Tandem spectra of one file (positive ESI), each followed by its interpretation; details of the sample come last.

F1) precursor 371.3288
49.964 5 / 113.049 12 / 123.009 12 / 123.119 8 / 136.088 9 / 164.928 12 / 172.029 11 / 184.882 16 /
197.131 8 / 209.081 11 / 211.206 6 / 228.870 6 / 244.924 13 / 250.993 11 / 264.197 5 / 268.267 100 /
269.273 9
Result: Tentative composition C21H43N2O3+. A better scan would help confirm this. Some main peaks are unassigned, so the spectrum may be mixed. Elutes at 340 s.

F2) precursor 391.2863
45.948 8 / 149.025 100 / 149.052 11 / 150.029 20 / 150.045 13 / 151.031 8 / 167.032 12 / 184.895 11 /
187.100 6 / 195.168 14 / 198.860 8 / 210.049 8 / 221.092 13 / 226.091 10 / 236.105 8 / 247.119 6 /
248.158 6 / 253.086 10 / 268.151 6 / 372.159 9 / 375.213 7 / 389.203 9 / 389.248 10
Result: Tentative composition C24H39O4+. Some main peaks are unassigned, so the spectrum may be mixed. Elutes at 541 s.

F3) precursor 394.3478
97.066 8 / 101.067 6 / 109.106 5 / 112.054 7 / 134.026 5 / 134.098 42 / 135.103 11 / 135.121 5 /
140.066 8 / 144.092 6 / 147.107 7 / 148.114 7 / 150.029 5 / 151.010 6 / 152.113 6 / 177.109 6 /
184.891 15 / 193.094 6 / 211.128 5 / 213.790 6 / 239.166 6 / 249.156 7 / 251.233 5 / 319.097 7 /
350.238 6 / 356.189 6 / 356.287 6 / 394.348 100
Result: Ion formula C28H44N+; adduct and structure open. A better scan would help confirm this. Elutes at 586 s.

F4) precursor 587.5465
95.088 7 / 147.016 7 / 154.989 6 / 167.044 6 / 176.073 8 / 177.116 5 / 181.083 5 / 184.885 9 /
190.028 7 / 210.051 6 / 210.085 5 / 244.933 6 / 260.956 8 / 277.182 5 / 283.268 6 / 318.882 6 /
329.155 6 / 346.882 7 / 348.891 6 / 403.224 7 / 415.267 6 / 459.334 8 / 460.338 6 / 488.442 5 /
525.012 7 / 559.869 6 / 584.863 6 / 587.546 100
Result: Tentative composition C36H72N2NaO2+. Another ion of the same compound would help confirm this. Elutes at 625 s.

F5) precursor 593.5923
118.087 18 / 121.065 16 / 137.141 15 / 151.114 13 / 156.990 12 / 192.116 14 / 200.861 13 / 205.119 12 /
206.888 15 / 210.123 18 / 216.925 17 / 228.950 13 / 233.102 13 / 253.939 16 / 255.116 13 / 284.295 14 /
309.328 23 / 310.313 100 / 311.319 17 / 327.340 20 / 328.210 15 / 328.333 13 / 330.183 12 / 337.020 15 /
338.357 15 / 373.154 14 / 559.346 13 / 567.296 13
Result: Tentative composition C38H77N2O2+. A better scan would help confirm this. Some main peaks are unassigned, so the spectrum may be mixed. Elutes at 627 s.

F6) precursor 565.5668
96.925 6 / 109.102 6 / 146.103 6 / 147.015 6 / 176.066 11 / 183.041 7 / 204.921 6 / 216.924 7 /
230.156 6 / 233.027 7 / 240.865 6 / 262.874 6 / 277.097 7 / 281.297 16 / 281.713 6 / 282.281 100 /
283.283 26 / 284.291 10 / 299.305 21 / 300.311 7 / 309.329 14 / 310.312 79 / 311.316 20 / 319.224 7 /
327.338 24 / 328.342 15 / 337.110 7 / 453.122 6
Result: Tentative composition C36H73N2O2+. Elutes at 630 s.
Candidates for C36H72N2O2 [M+H]+, with the chance of each: N-[2-(hexadecanoylamino)ethyl]octadecanamide, CCCCCCCCCCCCCCCCCC(=O)NCCNC(=O)CCCCCCCCCCCCCCC: 0.21; N-[4-(hexadecanoylamino)butyl]hexadecanamide, CCCCCCCCCCCCCCCC(=O)NCCCCNC(=O)CCCCCCCCCCCCCCC: 0.09; other: 0.70
Peak formulas, by exact mass: 327.338: C20H43N2O+; 310.312: C20H40NO+; 299.305: C18H39N2O+; 282.281: C18H36NO+; 281.297: C18H37N2+; 109.102: C8H13+

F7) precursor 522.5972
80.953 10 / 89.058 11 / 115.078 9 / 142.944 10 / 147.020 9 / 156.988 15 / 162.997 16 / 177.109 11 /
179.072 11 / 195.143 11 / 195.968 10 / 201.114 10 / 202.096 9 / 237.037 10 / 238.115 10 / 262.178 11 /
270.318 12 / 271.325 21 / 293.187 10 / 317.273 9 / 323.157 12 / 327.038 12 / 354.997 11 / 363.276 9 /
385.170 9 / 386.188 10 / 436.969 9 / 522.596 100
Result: Tentative composition C36H76N+. Some main peaks are unassigned, so the spectrum may be mixed. Elutes at 646 s.

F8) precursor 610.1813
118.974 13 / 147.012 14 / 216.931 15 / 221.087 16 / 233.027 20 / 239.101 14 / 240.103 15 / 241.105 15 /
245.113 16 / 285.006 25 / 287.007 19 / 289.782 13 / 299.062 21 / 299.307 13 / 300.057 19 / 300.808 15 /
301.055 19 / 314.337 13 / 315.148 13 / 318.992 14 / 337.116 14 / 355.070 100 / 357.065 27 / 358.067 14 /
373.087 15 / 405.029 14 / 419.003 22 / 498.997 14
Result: Reads as siloxane background ion. A better scan would help confirm this. Elutes at 657 s.

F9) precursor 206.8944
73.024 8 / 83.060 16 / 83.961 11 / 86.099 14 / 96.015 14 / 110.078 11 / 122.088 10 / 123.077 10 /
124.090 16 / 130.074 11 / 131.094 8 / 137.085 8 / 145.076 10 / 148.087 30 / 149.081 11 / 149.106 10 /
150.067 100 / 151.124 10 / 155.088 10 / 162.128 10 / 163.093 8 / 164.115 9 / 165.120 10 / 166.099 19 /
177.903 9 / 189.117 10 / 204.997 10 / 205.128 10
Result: No confident formula. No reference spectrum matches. Elutes at 677 s.

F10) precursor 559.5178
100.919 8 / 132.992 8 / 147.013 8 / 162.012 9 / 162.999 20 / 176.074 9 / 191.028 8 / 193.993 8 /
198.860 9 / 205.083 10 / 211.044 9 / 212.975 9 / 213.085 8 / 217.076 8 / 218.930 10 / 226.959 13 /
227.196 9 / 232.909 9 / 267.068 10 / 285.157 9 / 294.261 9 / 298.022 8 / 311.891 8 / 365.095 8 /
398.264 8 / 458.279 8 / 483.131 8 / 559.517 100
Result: Tentative composition C34H68N2NaO2+. Another ion of the same compound would help confirm this. Elutes at 725 s.

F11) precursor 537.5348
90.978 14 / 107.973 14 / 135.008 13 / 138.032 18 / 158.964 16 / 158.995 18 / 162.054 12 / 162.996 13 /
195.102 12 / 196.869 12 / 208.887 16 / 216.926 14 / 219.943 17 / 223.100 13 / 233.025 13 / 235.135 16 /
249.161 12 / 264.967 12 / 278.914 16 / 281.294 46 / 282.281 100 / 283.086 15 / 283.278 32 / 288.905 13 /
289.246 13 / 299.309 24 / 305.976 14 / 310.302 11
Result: C34H69N2O2+; most likely C34H68N2O2 as [M+H]+. No structure assigned. Some main peaks are unassigned, so the spectrum may be mixed. Elutes at 727 s.

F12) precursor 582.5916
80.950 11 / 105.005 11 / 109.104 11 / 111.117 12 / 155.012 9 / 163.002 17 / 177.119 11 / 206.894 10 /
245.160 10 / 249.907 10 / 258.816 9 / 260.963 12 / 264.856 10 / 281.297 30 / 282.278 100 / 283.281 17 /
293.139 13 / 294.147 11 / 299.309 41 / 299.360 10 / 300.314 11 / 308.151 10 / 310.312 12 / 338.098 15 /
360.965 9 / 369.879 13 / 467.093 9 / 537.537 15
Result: Losses from the precursor: C2H7N to 537.537. By mass alone: 111.117 C8H15+. No confident formula. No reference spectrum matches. Elutes at 732 s.

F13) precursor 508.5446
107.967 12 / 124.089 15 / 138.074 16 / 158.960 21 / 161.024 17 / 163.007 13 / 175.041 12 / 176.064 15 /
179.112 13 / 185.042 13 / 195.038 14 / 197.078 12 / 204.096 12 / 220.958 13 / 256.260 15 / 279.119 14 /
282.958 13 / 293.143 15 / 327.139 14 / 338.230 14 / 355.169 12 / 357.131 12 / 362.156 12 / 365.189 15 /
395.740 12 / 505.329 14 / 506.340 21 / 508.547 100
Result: Tentative composition C34H70NO+. A better scan would help confirm this. Some main peaks are unassigned, so the spectrum may be mixed. Elutes at 752 s.

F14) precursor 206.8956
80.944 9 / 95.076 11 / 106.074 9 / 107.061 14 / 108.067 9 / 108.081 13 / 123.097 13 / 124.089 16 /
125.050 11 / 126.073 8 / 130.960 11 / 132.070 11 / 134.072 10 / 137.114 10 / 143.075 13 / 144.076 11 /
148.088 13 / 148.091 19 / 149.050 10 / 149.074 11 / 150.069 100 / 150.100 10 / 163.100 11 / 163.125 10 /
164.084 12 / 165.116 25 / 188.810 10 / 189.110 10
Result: Tentative composition C5HBrKN2+. Some main peaks are unassigned, so the spectrum may be mixed. Elutes at 757 s.

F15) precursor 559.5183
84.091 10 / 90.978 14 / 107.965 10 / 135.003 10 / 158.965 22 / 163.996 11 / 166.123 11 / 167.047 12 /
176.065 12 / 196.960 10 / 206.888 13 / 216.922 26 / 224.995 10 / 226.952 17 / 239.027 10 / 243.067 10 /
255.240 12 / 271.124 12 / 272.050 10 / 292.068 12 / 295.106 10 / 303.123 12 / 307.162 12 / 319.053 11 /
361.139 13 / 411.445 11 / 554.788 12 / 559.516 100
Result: Tentative composition C34H68N2NaO2+. Another ion of the same compound would help confirm this. Elutes at 765 s.

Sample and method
Instrument: maXis
Study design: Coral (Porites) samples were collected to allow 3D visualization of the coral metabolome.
Run type: blank
Dataset: 3D Coral Metabolomics
Keywords: coral
Accession: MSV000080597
